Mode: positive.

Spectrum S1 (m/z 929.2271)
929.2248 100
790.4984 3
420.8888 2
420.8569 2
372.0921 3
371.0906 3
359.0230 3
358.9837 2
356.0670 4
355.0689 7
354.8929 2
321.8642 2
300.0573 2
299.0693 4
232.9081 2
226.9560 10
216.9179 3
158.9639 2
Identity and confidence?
Likely siloxane background ion. This scan alone may not settle the call. RT = 581 s

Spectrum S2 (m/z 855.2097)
855.2084 100 precursor
852.5682 1
432.0849 1
373.1043 1
371.1013 1
361.0234 1
360.0279 2
358.0705 1
357.0683 2
356.0655 2
355.0601 3
300.0665 1
299.0655 1
285.0102 1 C7H9O12+
226.9513 1
223.0605 2 C11H11O5+
218.9209 1
200.9503 1 C2HO11+
Identity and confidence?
Best ion formula, uncertain: C42H40NaO18+. RT = 556 s

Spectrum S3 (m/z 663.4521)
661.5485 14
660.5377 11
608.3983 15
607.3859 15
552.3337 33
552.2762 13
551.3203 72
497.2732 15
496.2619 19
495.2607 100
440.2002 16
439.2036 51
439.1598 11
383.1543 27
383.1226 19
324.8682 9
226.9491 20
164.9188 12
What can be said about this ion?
The ion is C42H64O4P+. This scan alone may not settle the call. Some main peaks are unassigned, so the spectrum may be mixed. RT = 589 s

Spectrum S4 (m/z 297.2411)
252.2422 3
251.2390 14 C17H31O+ (CH2O2 lost)
184.1407 12
183.1385 100 C11H19O2+
183.0876 4
169.1585 24 C11H21O+
169.1273 3
159.1227 3
149.1304 4
147.1179 4
135.1191 6
127.0759 3
121.1036 8
113.0609 10 C6H9O2+
109.1012 14 C8H13+
105.0729 3
95.0886 17
95.0718 7
Best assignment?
Likely formula C18H32O3 ([M+H]+, ion C18H33O3+). RT = 385 s

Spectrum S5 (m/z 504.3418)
504.3365 8
447.2751 4
446.2731 22
445.2682 100 C21H43NaO6P+ (C3H9N lost)
401.2468 2
146.9838 8 C4H4O4P+
104.1074 25 C5H14NO+
Best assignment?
Tentatively the lipid LPC O-16:0 (C24H52NO6P, [M+Na]+). RT = 360 s

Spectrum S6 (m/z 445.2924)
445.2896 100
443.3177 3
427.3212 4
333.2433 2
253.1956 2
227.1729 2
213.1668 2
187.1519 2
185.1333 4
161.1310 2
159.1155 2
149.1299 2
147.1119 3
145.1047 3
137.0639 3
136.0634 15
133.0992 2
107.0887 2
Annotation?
Best ion formula, uncertain: C25H42NaO5+. Another ion of the same compound would help confirm this. RT = 336 s

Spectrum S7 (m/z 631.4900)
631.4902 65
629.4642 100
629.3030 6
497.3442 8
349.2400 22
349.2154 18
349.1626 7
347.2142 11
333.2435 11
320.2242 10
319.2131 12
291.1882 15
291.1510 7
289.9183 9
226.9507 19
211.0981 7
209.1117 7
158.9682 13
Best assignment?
Best ion formula, uncertain: C39H67O6+. This scan alone may not settle the call. Some main peaks are unassigned, so the spectrum may be mixed. RT = 538 s

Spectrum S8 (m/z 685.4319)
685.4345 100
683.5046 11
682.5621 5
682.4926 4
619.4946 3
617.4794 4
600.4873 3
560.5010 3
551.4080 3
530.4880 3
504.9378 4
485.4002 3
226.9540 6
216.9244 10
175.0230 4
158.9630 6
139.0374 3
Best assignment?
Best ion formula, uncertain: C42H63NaO4P+. Another ion of the same compound would help confirm this. RT = 583 s

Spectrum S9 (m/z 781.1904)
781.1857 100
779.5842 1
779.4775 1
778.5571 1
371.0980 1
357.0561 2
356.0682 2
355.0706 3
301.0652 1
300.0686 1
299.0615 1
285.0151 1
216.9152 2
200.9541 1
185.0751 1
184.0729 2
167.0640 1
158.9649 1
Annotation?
Likely siloxane background ion. This scan alone may not settle the call. RT = 534 s

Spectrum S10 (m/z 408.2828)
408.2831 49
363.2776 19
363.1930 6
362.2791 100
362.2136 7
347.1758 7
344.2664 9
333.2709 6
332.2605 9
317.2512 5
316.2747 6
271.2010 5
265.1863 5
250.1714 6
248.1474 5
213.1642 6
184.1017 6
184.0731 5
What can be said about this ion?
Losses from the precursor: CH2O2 to 362.2791. Tentative formulas, best first: C22H38N3O4+ 0.15. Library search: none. RT = 359 s

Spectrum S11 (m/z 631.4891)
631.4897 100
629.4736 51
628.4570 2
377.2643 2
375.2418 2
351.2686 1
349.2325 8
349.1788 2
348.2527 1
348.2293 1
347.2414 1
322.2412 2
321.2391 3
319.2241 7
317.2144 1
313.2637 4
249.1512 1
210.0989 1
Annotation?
The ion is C37H68NaO6+. This scan alone may not settle the call. RT = 551 s

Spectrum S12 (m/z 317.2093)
271.1982 33
254.1934 15
253.1944 41 C19H25+ (CH2O2 + H2O lost)
213.1265 26 C15H17O+
199.1114 16 C14H15O+
197.1336 19 C15H17+
188.1187 20
187.1126 100 C13H15O+
175.1469 31
171.0791 19
163.1115 16 C11H15O+
157.1025 15 C12H13+
149.0961 60 C10H13O+
145.1011 32 C11H13+
131.0840 14
121.1013 16 C9H13+
119.0878 20
109.1045 23
What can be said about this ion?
Likely formula C20H28O3 ([M+H]+, ion C20H29O3+). RT = 354 s.
Structure candidates for C20H28O3 [M+H]+, most likely first: CC(C)c1ccc2c(c1)C(O)CC1C(C)(C(=O)O)CCCC21C 0.31 | CC(C)(O)c1ccc2c(c1)CCC1C(C)(C(=O)O)CCCC21C 0.26 | CC(C)C1=CCC2C(=CCC3C(C)(C(=O)O)CCCC23C)C1=O 0.05 | 12-Hydroxydehydroabietic Acid, CC(C)c1cc2c(cc1O)C1(C)CCCC(C)(C(=O)O)C1CC2 0.03 | 4beta-Carboxy-19-nortotarol, CC(C)c1c(O)ccc2c1CCC1C(C)(C(=O)O)CCCC21C 0.03 | something else 0.32

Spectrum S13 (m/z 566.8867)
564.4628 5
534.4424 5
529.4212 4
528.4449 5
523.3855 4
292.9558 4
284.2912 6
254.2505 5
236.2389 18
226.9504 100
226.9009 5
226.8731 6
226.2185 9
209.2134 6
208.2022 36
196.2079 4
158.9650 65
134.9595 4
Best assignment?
Probably not a sample metabolite as such: salt cluster ion, C8O8F12Na5+. RT = 600 s

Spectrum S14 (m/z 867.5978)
865.5180 3
572.2654 4
523.2125 3
473.3133 6 C25H45O8+
472.3308 7
471.2889 7
466.1953 3
463.3051 12
457.2281 3
447.3035 5
446.2959 26
445.2898 100
445.2256 13 C25H33O7+
445.1839 3
443.2820 5 C27H39O5+
442.3132 4
388.2953 4
387.2698 4
Annotation?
Best ion formula, uncertain: C50H84NaO10+. RT = 338 s

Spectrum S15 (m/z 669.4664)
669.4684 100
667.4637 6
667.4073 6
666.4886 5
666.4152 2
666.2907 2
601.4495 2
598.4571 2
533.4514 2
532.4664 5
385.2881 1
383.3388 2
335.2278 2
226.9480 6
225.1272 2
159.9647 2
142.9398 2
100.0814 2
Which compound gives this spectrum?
Formula: undetermined. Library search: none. RT = 532 s

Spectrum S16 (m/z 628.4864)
626.4949 2
625.4620 3
562.5019 11
561.5023 46
560.4976 100
560.3973 7
560.2656 3
560.2034 2
375.2449 2
357.2068 2
319.2277 7 C20H31O3+
226.9619 3
158.9689 3
Which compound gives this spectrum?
Best ion formula, uncertain: C37H67NNaO5+. Another ion of the same compound would help confirm this. RT = 562 s

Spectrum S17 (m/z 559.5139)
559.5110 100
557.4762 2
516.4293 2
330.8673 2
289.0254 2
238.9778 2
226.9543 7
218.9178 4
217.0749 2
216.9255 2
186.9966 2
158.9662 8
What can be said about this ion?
Likely inorganic or metal-containing ion. RT = 589 s

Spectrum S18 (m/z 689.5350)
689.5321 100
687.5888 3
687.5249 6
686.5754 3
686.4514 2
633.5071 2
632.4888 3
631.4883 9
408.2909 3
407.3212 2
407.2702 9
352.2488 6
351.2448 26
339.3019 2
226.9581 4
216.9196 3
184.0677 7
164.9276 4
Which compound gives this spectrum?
Best ion formula, uncertain: C40H74NaO7+. This scan alone may not settle the call. RT = 553 s

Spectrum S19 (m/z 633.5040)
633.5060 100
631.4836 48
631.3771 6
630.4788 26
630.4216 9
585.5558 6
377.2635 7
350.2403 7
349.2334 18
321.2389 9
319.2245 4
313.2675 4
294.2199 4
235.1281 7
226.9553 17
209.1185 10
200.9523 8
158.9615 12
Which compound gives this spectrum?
Best ion formula, uncertain: C39H69O6+. This scan alone may not settle the call. RT = 548 s

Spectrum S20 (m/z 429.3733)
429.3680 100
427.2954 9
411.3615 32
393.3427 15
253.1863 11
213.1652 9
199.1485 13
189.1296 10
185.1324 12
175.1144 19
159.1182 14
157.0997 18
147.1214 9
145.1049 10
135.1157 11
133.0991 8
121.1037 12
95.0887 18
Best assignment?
By mass alone: 159.1182 C12H15+. Formula: undetermined. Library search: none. RT = 502 s

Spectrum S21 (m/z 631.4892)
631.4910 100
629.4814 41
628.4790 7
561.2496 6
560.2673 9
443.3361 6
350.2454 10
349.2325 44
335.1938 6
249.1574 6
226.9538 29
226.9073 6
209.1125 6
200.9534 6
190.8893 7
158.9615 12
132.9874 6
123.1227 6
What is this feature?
Best ion formula, uncertain: C37H68NaO6+. RT = 542 s

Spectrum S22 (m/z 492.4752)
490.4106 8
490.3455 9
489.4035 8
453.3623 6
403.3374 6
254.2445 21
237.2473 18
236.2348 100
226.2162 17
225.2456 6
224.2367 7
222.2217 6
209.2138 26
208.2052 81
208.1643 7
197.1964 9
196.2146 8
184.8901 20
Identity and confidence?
Best ion formula, uncertain: C32H62NO2+. RT = 536 s

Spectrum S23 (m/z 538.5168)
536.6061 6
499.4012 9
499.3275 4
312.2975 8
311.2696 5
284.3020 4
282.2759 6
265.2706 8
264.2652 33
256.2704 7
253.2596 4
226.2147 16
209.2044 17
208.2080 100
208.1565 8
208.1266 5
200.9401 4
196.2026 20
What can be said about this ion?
The ion is C34H68NO3+. This scan alone may not settle the call. RT = 571 s

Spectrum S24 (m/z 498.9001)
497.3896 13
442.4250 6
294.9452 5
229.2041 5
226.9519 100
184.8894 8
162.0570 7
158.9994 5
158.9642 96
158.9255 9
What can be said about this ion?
Likely inorganic or metal-containing ion. RT = 577 s

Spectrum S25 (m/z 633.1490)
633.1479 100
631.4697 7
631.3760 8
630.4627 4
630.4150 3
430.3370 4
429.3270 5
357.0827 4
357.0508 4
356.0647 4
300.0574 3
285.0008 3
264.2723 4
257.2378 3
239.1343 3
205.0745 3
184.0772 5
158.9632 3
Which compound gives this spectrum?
Likely siloxane background ion. This scan alone may not settle the call. RT = 487 s

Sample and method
Source given for the study: animalia
Instrument: maXis
Preparation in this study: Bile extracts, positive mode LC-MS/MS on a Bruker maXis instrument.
Method: positive mode LC-MS/MS, maXis
Material: bile
Dataset: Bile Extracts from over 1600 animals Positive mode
Keywords: Bile Acids, Animals, Bile Salts
